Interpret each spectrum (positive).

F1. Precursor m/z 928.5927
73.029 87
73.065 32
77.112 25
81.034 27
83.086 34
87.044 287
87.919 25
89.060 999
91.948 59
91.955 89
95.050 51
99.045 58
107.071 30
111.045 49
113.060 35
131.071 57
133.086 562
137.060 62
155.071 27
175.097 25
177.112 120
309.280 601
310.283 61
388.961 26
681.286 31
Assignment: Low-mass fragments fit 89.060 C4H9O2+, 87.044 C4H7O2+, 73.029 C3H5O2+. No formula scored well. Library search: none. It comes off at 3.3 min. CE 27.5.

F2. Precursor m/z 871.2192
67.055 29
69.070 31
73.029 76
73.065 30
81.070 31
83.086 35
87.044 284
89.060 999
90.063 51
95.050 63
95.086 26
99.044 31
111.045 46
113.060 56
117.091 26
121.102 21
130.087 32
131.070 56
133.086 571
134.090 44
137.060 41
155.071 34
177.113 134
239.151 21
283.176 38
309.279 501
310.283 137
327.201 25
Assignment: Low-mass fragments fit 89.060 C4H9O2+, 87.044 C4H7O2+, 73.029 C3H5O2+. No formula scored well. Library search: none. The spectrum may be mixed. It comes off at 3.2 min. CE 27.5.

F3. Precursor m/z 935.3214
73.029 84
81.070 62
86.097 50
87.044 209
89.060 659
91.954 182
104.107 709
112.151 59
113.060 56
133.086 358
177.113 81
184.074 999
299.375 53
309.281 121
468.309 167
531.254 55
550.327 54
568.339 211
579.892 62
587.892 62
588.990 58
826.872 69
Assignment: Low-mass fragments fit 104.107 C5H14NO+, 89.060 C4H9O2+, 87.044 C4H7O2+, 86.097 C5H12N+, 81.070 C6H9+, 73.029 C3H5O2+. No formula scored well. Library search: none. It comes off at 2.4 min. CE 27.5.

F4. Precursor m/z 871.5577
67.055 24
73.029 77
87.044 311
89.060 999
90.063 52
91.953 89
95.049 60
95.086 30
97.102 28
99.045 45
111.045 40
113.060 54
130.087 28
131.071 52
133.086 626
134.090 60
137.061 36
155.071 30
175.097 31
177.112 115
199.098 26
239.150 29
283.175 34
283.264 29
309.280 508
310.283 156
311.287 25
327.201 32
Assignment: Low-mass fragments fit 89.060 C4H9O2+, 87.044 C4H7O2+, 73.029 C3H5O2+. No formula scored well. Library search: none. The spectrum may be mixed. It comes off at 3.2 min. CE 27.5.

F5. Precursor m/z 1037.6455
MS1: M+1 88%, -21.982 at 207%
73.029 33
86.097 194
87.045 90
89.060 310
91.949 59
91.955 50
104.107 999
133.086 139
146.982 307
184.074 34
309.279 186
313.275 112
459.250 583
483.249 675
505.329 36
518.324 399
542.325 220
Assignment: Low-mass fragments fit 104.107 C5H14NO+, 89.060 C4H9O2+, 87.045 C4H7O2+, 86.097 C5H12N+. No formula scored well. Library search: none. It comes off at 3.0 min. CE 27.5.

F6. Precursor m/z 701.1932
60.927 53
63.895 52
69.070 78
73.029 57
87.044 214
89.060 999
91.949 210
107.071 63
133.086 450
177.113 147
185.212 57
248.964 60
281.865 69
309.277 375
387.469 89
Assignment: Low-mass fragments fit 107.071 C4H11O3+, 89.060 C4H9O2+, 87.044 C4H7O2+, 73.029 C3H5O2+, 69.070 C5H9+. No formula scored well. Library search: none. The spectrum may be mixed. It comes off at 3.1 min. CE 27.5.

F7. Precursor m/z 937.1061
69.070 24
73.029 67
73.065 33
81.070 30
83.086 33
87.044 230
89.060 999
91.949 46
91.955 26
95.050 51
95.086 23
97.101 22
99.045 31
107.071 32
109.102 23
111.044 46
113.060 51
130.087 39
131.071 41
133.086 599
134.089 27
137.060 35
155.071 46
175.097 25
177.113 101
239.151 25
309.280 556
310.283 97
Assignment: Low-mass fragments fit 89.060 C4H9O2+, 87.044 C4H7O2+, 73.029 C3H5O2+. No formula scored well. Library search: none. It comes off at 3.3 min. CE 27.5.

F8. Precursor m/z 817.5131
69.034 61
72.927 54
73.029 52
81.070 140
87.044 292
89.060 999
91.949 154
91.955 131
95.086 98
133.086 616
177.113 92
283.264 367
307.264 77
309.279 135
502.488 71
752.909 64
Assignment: Low-mass fragments fit 95.086 C7H11+, 89.060 C4H9O2+, 87.044 C4H7O2+, 81.070 C6H9+, 73.029 C3H5O2+. No formula scored well. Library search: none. It comes off at 3.1 min. CE 27.5.

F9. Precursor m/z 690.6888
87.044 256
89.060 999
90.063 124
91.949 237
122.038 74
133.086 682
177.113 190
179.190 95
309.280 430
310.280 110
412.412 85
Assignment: Low-mass fragments fit 89.060 C4H9O2+, 87.044 C4H7O2+. No formula scored well. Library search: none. It comes off at 3.2 min. CE 27.5.

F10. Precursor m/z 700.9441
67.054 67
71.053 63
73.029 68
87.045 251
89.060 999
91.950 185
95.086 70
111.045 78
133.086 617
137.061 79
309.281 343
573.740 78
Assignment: Low-mass fragments fit 95.086 C7H11+, 89.060 C4H9O2+, 87.045 C4H7O2+, 73.029 C3H5O2+, 67.054 C5H7+. No formula scored well. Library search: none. It comes off at 3.1 min. CE 27.5.

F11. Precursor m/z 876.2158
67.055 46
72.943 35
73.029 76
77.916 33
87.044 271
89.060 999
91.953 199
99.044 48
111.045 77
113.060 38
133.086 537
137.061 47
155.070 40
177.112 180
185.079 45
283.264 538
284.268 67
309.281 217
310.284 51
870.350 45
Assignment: Low-mass fragments fit 89.060 C4H9O2+, 87.044 C4H7O2+, 73.029 C3H5O2+. No formula scored well. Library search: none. It comes off at 3.0 min. CE 27.5.

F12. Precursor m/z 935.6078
73.029 63 C3H5O2+
86.097 63 C5H12N+
87.044 166 C4H7O2+
89.060 682 C4H9O2+
91.950 145
91.955 52
95.086 46 C7H11+
98.885 52
104.107 918 C5H14NO+
111.045 51 C6H7O2+
127.020 41
131.071 68 C6H11O3+
133.086 326 C6H13O3+
177.114 51 C8H17O4+
184.074 999 C5H15NO4P+
274.050 49
292.223 60
309.281 145 C20H37O2+
450.302 70
468.310 400
568.340 110
Assignment: Probably LPC 14:0, C22H46NO7P, as [2M+H]+. Another ion of the same compound would help confirm this. The spectrum may be mixed. It comes off at 2.4 min. CE 27.5.

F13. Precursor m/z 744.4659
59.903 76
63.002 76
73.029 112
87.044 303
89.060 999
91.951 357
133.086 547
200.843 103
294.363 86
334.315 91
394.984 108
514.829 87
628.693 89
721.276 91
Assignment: Low-mass fragments fit 89.060 C4H9O2+, 87.044 C4H7O2+, 73.029 C3H5O2+. No formula scored well. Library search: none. It comes off at 2.4 min. CE 27.5.

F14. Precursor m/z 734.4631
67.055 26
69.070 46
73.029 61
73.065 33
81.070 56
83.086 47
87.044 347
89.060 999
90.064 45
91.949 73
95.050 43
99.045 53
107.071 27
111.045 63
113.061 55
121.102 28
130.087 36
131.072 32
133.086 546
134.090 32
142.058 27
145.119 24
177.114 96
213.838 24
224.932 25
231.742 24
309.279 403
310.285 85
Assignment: Low-mass fragments fit 89.060 C4H9O2+, 87.044 C4H7O2+, 81.070 C6H9+, 73.029 C3H5O2+. No formula scored well. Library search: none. It comes off at 3.1 min. CE 27.5.

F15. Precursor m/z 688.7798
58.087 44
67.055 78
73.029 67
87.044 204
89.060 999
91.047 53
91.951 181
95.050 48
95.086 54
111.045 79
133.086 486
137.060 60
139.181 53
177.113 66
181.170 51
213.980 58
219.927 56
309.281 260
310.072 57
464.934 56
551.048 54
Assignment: Low-mass fragments fit 95.086 C7H11+, 89.060 C4H9O2+, 87.044 C4H7O2+, 73.029 C3H5O2+, 67.055 C5H7+. No formula scored well. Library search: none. It comes off at 3.1 min. CE 27.5.

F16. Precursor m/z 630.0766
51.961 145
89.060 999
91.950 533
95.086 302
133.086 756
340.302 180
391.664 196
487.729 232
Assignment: Low-mass fragments fit 95.086 C7H11+, 89.060 C4H9O2+. No formula scored well. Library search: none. It comes off at 3.1 min. CE 27.5.

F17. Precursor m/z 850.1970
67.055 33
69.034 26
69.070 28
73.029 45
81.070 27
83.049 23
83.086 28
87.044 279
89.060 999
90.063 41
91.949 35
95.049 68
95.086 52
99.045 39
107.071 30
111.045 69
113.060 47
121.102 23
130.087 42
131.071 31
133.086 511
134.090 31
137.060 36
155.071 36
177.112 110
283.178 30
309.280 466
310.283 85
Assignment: Low-mass fragments fit 95.086 C7H11+, 89.060 C4H9O2+, 87.044 C4H7O2+. No formula scored well. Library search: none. The spectrum may be mixed. It comes off at 3.1 min. CE 27.5.

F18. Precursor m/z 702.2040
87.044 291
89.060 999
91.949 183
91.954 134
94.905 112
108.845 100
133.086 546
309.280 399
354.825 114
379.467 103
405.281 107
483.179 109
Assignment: Low-mass fragments fit 89.060 C4H9O2+, 87.044 C4H7O2+. No formula scored well. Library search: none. It comes off at 3.1 min. CE 27.5.

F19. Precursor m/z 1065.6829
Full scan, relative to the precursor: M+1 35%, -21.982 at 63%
86.097 102 C5H12N+
89.060 22
104.107 871 C5H14NO+
146.982 80 C2H5NaO4P+
184.074 999
258.111 25
339.291 25
478.330 74
485.266 89
496.341 251
510.267 24
544.337 60
552.349 72
570.357 258
Assignment: Probably LPC 18:1, C26H52NO7P, as [2M+Na]+. Another ion of the same compound would help confirm this. It comes off at 3.1 min. CE 27.5.

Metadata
Instrument: Thermo Q Exactive Orbitrap
Run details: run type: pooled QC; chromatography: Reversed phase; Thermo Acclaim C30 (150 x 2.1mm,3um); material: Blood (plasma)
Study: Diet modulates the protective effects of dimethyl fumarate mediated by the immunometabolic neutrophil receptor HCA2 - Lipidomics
